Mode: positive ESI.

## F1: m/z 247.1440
strong (>30%): 247.1445 [C14H19N2O2+ (precursor)]
medium (5-30%): 70.0653 [C4H8N+] 72.0811 [C4H10N+] 89.0852 130.0657 [C9H8N+] 133.9789 147.0920 [C9H11N2+]
Result: Tentative composition C14H19N2O2+. Confidence 0.86. Retention time: 2.4 min.

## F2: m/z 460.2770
strong (>30%): 86.0964 [C5H12N+] 130.0495 [C5H8NO3+] 147.0765 [C5H11N2O3+] 173.1286 [C8H17N2O2+] 201.1232 [C9H17N2O3+] 260.1602 [C11H22N3O4+]
medium (5-30%): 70.0654 [C4H8N+] 87.0552 [C3H7N2O+] 129.1024 [C6H13N2O+]
weak (<5%): 91.9095
Result: Ion C20H38N5O7+, likely [M+H]+ of C20H37N5O7; structure open. Confidence 0.84. Retention time: 2.4 min.

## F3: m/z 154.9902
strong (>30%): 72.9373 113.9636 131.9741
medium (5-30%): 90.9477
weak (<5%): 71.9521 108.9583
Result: Likely inorganic or metal-containing ion. Confidence 0.80. Retention time: 2.5 min.

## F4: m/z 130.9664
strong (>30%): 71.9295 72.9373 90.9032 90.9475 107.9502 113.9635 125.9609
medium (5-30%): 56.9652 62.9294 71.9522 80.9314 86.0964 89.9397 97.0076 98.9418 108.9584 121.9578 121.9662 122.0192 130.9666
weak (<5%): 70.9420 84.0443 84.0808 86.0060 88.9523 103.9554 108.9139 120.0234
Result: Likely inorganic or metal-containing ion. Confidence 0.80. Retention time: 2.5 min.

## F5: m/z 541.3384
strong (>30%): 129.1384 [C7H17N2+] 191.0700 [C11H11O3+] 541.3374 [C30H45N4O5+ (precursor)]
medium (5-30%): 70.0656 [C4H8N+] 84.0809 [C5H10N+] 86.0963 [C5H12N+] 112.1120 [C7H14N+] 148.1525 192.0735 225.2857 248.1292 377.2548 [C20H33N4O3+]
weak (<5%): 60.0561 63.9728
Result: Ion C30H45N4O5+, likely [M+H]+ of C30H44N4O5; structure open. Confidence 0.86. Retention time: 2.5 min.

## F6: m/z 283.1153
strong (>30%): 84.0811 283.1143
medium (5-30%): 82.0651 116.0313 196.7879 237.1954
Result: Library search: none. No formula scored well. Small ions: 84.0811 C5H10N+, 82.0651 C5H8N+. Commonly read as 84.0811 (lysine or pipecolate immonium), though other structures fit. Retention time: 2.6 min.

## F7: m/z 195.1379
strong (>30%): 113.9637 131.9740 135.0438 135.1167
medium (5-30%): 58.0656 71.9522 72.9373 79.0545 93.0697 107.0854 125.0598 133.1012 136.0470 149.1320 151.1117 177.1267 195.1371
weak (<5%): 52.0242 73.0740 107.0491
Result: Ion C12H19O2+, likely [M+H]+ of C12H18O2; structure open. Retention time: 2.7 min.

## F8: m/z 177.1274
strong (>30%): 133.1011 [C10H13+] 149.0123 177.1272 [C12H17O+ (precursor)]
medium (5-30%): 58.0655 91.0544 [C7H7+] 93.0699 [C7H9+] 105.0697 [C8H9+] 107.0855 [C8H11+] 119.0490 [C8H7O+] 121.1007 [C9H13+] 131.0018 135.1169 [C10H15+] 159.1176 [C12H15+] 167.0235 172.9521
weak (<5%): 81.0701 [C6H9+]
Result: The ion is C12H17O+. Confidence 1.00. Retention time: 2.7 min.

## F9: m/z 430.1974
strong (>30%): 136.0754 [C8H10NO+] 237.1233 [C12H17N2O3+]
medium (5-30%): 70.0654 [C4H8N+] 72.0809 [C4H10N+] 86.0966 [C5H12N+] 101.0710 [C4H9N2O+] 166.0865 [C9H12NO2+] 192.1015 [C11H14NO2+] 193.0969 [C10H13N2O2+] 238.1269 265.1188 [C13H17N2O4+]
weak (<5%): 56.0497 84.0445 120.0810 [C8H10N+] 174.0907 399.2490 409.0666 415.2800
Result: Likely Thr-Tyr-Phe, CC(O)C(N)C(=O)NC(Cc1ccc(O)cc1)C(=O)NC(Cc1ccccc1)C(=O)O or a close isomer (C22H27N3O6, [M+H]+). Confidence 0.74. Retention time: 2.7 min.
Possible structures for C22H27N3O6 [M+H]+ (probability): Thr-Tyr-Phe, CC(O)C(N)C(=O)NC(Cc1ccc(O)cc1)C(=O)NC(Cc1ccccc1)C(=O)O 0.74; other 0.26

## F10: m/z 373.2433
strong (>30%): 86.0964 [C5H12N+] 242.1501 [C11H20N3O3+]
medium (5-30%): 72.0811 [C4H10N+] 84.0807 [C5H10N+] 132.1016 [C6H14NO2+] 238.0002 286.0041 333.0808 334.1271
Result: Tentatively Leu-Gln-Ile, CCC(C)C(NC(=O)C(CCC(N)=O)NC(=O)C(N)CC(C)C)C(=O)O or a related isomer (C17H32N4O5, [M+H]+). Confidence 0.50. Retention time: 2.7 min.

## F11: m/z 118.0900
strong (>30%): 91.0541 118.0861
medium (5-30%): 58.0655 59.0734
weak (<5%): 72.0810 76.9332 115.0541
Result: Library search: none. No formula scored well. Retention time: 2.7 min.

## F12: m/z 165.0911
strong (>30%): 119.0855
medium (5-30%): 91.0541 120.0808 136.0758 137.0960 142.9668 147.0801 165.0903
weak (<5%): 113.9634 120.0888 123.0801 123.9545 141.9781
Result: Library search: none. Ranked ion formulas (unconfirmed): C10H13O2+, score 0.94. Assuming C10H13O2+: assigned ions: 147.0801 C10H11O+, 137.0960 C9H13O+, 119.0855 C9H11+, 91.0541 C7H7+. Losses from the precursor: CO to 137.0960, CH2O2 to 119.0855. Retention time: 2.7 min.

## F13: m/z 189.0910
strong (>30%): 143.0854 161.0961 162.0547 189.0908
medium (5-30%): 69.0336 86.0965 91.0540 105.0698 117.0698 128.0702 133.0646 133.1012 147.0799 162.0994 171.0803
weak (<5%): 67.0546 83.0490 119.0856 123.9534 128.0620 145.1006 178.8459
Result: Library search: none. No formula scored well. Losses from the precursor: CO to 161.0961, CH2O2 to 143.0854. Small ions: 143.0854 C11H11+, 133.1012 C10H13+, 117.0698 C9H9+, 105.0698 C8H9+, 91.0540 C7H7+, 86.0965 C5H12N+, 69.0336 C4H5O+. Commonly read as 91.0540 (benzyl or tropylium), though other structures fit. Retention time: 2.7 min.

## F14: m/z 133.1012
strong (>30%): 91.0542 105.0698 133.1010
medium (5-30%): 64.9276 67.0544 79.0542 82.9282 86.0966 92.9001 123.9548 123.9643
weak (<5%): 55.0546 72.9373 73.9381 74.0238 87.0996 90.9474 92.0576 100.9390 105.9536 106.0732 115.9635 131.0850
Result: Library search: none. No formula scored well. Losses from the precursor: C2H4 to 105.0698, C3H6 to 91.0542. Small ions: 105.0698 C8H9+, 91.0542 C7H7+, 79.0542 C6H7+, 67.0544 C5H7+. Commonly read as 91.0542 (benzyl or tropylium), though other structures fit. Retention time: 2.8 min.

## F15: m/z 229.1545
strong (>30%): 70.0654 [C4H8N+] 86.0963 [C5H12N+]
medium (5-30%): 229.1561 [C11H21N2O3+ (precursor)]
weak (<5%): 70.0873 74.9426 79.0305 82.9930 99.8544 129.0249
Result: Ion C11H21N2O3+, likely [M+H]+ of C11H20N2O3; structure open. Likely class: Carboxylic acids and derivatives. Confidence 0.82. Retention time: 2.8 min.
Possible structures for C11H20N2O3 [M+H]+ (probability): Pro-ile, CCC(C)C(NC(=O)C1CCCN1)C(=O)O 0.22; other 0.78

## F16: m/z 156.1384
strong (>30%): 69.0701 [C5H9+] 86.0964 [C5H12N+] 156.1383 [C9H18NO+ (precursor)]
medium (5-30%): 57.0704 [C4H9+] 71.0857 [C5H11+] 72.0810 [C4H10N+] 72.9373 73.9378 110.0713 111.1168 [C8H15+] 113.9637 114.9651 115.9639 131.9738 139.1117 [C9H15O+]
weak (<5%): 58.0654 74.0965 81.0699 84.0808 86.0600 90.9475 97.0284 97.1011 [C7H13+] 100.0756 100.1115 133.9739
Result: A weak lead: FA 9:1 amide, C9H17NO, [M+H]+. Confidence 0.56. Retention time: 2.8 min.

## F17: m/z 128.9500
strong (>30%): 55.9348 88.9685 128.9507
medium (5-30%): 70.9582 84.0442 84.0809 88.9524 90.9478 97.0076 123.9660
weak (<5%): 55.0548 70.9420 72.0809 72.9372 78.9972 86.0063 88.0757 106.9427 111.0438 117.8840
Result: Likely inorganic or metal-containing ion. Confidence 0.80. Retention time: 2.8 min.

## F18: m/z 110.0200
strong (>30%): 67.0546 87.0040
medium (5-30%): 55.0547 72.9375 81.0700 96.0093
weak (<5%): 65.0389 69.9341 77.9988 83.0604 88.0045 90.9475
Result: Reads as magnesium adduct ion (MgC2H4N3O+). This scan alone may not settle the call. Confidence 0.90. Retention time: 2.8 min.

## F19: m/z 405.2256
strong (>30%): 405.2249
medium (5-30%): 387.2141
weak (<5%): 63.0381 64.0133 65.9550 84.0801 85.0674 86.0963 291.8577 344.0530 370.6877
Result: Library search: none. Ranked ion formulas (unconfirmed): C18H34ClN4O4+, score 0.11. Losses from the precursor: H2O to 387.2141. Small ions: 86.0963 C5H12N+, 84.0801 C5H10N+. Commonly read as 86.0963 (leucine or isoleucine immonium), though other structures fit. Retention time: 2.8 min.

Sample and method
Source: Rattus
Instrument: Q Exactive
Preparation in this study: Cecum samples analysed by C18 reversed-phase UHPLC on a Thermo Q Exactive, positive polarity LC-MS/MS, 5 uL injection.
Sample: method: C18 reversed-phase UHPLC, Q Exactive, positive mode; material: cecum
Project: SEED - Rat Cecum
MassIVE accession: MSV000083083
